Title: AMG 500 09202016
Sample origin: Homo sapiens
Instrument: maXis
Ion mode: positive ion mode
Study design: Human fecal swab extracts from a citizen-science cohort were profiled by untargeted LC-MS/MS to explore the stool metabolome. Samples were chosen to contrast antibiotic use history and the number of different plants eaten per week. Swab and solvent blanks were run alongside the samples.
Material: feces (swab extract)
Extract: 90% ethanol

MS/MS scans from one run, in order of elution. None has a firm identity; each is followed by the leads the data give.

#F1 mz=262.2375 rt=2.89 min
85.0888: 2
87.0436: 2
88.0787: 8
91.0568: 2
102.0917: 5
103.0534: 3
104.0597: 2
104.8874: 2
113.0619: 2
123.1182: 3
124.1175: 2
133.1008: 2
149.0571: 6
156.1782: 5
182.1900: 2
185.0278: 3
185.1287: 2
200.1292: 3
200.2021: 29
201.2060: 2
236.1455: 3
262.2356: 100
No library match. Formula candidates: C14H32NO3+ 0.60. Under C14H32NO3+: peaks explained: 200.2021 C12H26NO+, 182.1900 C12H24N+, 133.1008 C10H13+, 102.0917 C5H12NO+, 87.0436 C4H7O2+.

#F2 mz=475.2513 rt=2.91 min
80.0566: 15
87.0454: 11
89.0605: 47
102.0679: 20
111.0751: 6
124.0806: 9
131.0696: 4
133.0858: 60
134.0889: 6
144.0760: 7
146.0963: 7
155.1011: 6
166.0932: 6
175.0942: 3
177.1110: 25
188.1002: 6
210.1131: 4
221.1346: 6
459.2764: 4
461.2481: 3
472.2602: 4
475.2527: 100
C21H40NaO10+; most likely C21H40O10 as [M+Na]+. No structure assigned. This ion alone may not settle the call.
Peak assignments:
  m/z 133.0858 C6H13O3+
  m/z 131.0696 C6H11O3+
  m/z 89.0605 C4H9O2+

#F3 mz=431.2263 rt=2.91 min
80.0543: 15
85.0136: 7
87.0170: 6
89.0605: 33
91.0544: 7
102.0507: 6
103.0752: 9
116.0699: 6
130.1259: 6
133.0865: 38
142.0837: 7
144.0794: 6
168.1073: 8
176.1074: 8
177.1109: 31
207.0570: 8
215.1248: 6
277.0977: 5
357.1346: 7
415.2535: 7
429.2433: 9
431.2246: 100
Best ion formula, uncertain: C19H36NaO9+. This ion alone may not settle the call.

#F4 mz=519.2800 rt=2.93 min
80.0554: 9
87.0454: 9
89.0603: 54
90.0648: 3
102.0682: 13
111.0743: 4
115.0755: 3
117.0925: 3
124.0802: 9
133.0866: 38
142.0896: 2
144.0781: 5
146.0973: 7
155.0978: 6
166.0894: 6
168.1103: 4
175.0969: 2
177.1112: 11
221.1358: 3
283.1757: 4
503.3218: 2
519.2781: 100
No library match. No confident formula. By mass alone: 146.0973 C10H12N+, 133.0866 C6H13O3+, 89.0603 C4H9O2+.

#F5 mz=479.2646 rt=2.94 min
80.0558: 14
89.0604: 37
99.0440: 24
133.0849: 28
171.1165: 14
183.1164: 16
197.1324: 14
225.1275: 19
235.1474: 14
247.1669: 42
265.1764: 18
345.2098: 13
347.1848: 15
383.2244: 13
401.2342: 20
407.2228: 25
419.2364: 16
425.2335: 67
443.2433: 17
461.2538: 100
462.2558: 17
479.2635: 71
C26H39O8+; most likely C26H38O8 as [M+H]+. No structure assigned.
Peak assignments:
  m/z 479.2635 C26H39O8+ (precursor)
  m/z 461.2538 C26H37O7+ (loss of H2O)
  m/z 443.2433 C26H35O6+ (loss of 2 H2O)
  m/z 425.2335 C26H33O5+ (loss of 3 H2O)
  m/z 407.2228 C26H31O4+ (loss of H8O4)
  m/z 401.2342 C24H33O5+ (loss of C2H6O3)
  m/z 383.2244 C24H31O4+ (loss of C2H8O4)
  m/z 347.1848 C20H27O5+
  m/z 235.1474 C18H19+
  m/z 225.1275 C16H17O+
  m/z 197.1324 C15H17+
  m/z 183.1164 C14H15+
  m/z 171.1165 C13H15+
  m/z 99.0440 C5H7O2+
  m/z 89.0604 C4H9O2+

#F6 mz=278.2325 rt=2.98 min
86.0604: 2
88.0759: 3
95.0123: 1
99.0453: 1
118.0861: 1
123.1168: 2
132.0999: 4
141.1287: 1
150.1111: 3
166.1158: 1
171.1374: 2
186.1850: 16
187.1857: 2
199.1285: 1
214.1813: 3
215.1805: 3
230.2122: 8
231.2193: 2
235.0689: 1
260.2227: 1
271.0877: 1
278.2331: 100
Best ion formula, uncertain: C14H32NO4+.
Peak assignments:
  m/z 278.2331 C14H32NO4+ (precursor)
  m/z 260.2227 C14H30NO3+ (loss of H2O)
  m/z 230.2122 C13H28NO2+ (loss of CH4O2)
  m/z 214.1813 C12H24NO2+ (loss of C2H8O2)
  m/z 186.1850 C11H24NO+ (loss of C3H8O3)
  m/z 123.1168 C9H15+
  m/z 118.0861 C5H12NO2+
  m/z 88.0759 C4H10NO+
  m/z 86.0604 C4H8NO+

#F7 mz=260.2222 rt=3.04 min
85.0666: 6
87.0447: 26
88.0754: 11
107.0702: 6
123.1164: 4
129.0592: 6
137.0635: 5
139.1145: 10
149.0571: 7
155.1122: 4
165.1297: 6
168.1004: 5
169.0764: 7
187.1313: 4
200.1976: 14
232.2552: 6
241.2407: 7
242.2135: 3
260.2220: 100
Best ion formula, uncertain: C14H30NO3+.

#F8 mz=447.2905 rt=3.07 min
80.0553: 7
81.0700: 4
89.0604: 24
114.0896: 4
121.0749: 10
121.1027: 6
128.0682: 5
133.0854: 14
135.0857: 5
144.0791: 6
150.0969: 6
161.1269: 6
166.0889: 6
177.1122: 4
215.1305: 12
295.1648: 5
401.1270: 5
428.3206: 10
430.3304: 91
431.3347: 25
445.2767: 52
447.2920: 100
Best ion formula, uncertain: C21H44NaO8+. This ion alone may not settle the call.

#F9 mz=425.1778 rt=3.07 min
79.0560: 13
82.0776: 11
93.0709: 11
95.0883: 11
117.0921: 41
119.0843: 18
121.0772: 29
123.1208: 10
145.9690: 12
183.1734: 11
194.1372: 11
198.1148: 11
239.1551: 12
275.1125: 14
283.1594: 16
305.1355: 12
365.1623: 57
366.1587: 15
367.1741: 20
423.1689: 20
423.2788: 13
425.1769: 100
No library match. No confident formula. By mass alone: 117.0921 C6H13O2+, 93.0709 C7H9+.

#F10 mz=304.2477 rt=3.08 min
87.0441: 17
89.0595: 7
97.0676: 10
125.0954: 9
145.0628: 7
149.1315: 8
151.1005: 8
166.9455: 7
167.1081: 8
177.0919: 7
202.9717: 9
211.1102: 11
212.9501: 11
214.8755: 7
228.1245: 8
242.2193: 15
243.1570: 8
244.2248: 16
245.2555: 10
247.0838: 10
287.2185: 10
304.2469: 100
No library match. No confident formula. By mass alone: 89.0595 C4H9O2+, 87.0441 C4H7O2+.

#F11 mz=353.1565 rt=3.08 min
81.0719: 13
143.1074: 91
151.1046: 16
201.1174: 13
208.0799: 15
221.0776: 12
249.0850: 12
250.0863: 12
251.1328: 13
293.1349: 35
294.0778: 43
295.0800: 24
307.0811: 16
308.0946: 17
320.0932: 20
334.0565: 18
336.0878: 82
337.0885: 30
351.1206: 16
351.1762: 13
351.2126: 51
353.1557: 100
Best ion formula, uncertain: C16H26NaO7+. A better scan would help confirm this.

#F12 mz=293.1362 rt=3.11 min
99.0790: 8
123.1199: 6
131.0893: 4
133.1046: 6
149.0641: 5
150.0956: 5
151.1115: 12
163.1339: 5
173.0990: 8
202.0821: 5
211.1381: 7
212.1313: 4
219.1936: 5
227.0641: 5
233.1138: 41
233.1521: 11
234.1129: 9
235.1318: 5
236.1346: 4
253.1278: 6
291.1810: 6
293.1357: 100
Best ion formula, uncertain: C14H22NaO5+.

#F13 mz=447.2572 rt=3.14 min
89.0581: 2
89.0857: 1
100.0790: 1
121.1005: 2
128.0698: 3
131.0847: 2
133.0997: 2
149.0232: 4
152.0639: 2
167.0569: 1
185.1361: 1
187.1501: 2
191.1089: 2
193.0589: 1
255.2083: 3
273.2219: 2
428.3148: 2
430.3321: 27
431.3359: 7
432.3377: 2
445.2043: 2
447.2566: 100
Best ion formula, uncertain: C20H40NaO9+. This ion alone may not settle the call.

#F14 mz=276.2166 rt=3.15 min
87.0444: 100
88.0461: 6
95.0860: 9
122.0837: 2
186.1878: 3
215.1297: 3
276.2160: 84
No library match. Formula candidates: C14H30NO4+ 0.67. Under C14H30NO4+: peaks explained: 95.0860 C7H11+, 87.0444 C4H7O2+.

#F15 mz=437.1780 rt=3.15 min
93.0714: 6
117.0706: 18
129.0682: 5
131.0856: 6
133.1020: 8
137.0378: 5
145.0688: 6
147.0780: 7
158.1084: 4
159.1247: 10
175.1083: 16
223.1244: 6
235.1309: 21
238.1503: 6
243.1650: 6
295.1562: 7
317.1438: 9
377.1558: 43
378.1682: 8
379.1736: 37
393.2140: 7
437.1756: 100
Best ion formula, uncertain: C20H30NaO9+.
Peak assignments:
  m/z 437.1756 C20H30NaO9+ (precursor)
  m/z 378.1682 C20H26O7+•
  m/z 377.1558 C18H26NaO7+ (loss of C2H4O2)
  m/z 295.1562 C16H23O5+
  m/z 235.1309 C12H20NaO3+
  m/z 158.1084 C12H14+•
  m/z 147.0780 C8H12NaO+
  m/z 133.1020 C10H13+
  m/z 131.0856 C10H11+
  m/z 117.0706 C9H9+
